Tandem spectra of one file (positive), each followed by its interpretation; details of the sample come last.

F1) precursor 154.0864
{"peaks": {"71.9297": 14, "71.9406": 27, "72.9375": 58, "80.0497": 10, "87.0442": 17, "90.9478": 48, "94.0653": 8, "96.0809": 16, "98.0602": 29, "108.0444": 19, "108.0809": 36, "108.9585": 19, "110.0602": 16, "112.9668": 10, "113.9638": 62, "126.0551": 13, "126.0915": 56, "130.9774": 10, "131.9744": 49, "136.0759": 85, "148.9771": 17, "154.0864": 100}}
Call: Composition C8H12NO2+; not identified further. Another ion of the same compound would help confirm this. Elutes at 15.8 min.

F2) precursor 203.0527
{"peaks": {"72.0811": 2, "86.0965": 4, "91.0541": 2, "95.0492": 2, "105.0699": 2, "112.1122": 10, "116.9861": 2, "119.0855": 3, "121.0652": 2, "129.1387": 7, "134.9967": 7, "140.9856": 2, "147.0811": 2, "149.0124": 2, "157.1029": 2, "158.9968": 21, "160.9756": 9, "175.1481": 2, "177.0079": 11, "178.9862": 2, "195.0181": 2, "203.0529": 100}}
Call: Small ions: 105.0699 C8H9+, 91.0541 C7H7+. Elutes at 15.8 min.

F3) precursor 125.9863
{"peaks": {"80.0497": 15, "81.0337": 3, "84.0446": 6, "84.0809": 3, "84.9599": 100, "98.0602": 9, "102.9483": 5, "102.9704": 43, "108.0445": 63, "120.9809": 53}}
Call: Probably not a sample metabolite as such: calcium adduct ion, CaC3H4NO2+. Confidence 0.65. Elutes at 16.0 min.

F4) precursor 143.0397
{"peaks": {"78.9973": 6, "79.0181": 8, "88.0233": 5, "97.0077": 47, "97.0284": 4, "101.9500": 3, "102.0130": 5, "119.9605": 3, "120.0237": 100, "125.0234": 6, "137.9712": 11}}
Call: Unassigned. Elutes at 15.9 min.

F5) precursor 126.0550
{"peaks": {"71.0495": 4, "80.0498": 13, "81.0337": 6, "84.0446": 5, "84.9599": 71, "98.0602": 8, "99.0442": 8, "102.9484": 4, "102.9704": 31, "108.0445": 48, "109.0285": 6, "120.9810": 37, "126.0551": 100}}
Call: Ion C6H8NO2+, likely [M+H]+ of C6H7NO2; structure open. Elutes at 16.0 min.

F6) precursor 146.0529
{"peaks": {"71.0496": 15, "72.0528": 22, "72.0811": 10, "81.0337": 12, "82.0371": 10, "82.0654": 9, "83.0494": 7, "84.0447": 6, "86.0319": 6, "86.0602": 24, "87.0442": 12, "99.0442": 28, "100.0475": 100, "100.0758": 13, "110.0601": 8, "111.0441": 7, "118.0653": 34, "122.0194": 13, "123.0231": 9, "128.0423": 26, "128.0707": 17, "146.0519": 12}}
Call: Composition C6H9O4+; not identified further. What was isolated is the M+1 isotope of that ion. Elutes at 15.9 min.

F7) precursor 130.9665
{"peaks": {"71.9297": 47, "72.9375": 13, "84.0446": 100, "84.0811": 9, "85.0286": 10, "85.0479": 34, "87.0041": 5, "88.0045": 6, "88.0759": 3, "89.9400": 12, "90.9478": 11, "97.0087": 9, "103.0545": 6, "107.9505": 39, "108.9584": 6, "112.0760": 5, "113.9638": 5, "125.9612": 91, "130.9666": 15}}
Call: Probably not a sample metabolite as such: iron adduct ion, FeC2H5NO2+. Confidence 0.97. Elutes at 15.9 min.

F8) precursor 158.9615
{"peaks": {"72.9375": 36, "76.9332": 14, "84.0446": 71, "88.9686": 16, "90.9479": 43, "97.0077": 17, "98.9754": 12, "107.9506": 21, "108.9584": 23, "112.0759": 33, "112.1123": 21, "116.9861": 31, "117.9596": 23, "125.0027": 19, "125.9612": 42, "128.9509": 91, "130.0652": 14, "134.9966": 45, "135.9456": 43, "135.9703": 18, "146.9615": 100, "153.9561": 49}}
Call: Likely inorganic or metal-containing ion. Confidence 0.80. Elutes at 16.0 min.

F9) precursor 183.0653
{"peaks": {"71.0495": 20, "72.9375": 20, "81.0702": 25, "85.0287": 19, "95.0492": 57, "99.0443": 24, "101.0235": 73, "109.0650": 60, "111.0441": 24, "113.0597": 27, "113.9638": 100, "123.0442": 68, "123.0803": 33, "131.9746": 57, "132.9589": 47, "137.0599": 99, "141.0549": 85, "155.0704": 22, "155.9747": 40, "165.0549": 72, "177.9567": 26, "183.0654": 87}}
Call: Composition C9H11O4+; not identified further. Confidence 0.99. Elutes at 15.9 min.
Peak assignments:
  183.0654 = C9H11O4+ (precursor)
  165.0549 = C9H9O3+ loss of H2O
  155.0704 = C8H11O3+ loss of CO
  141.0549 = C7H9O3+ loss of C2H2O
  137.0599 = C8H9O2+ loss of CH2O2
  123.0442 = C7H7O2+ loss of C2H4O2
  113.0597 = C6H9O2+ loss of C3H2O2
  111.0441 = C6H7O2+ loss of C3H4O2
  109.0650 = C7H9O+ loss of C2H2O3
  101.0235 = C4H5O3+ loss of C5H6O
  99.0443 = C5H7O2+ loss of C4H4O2
  95.0492 = C6H7O+ loss of C3H4O3
  85.0287 = C4H5O2+ loss of C5H6O2
  81.0702 = C6H9+
  71.0495 = C4H7O+

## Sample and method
Sample origin: Solanum lycopersicum
MS platform: Q Exactive
Sample: method: Scherzo column, positive ESI, Q Exactive; material: Skin; extract: methanol-water (1:1)
Data set: Tomato Endophyte Positive Mode
MassIVE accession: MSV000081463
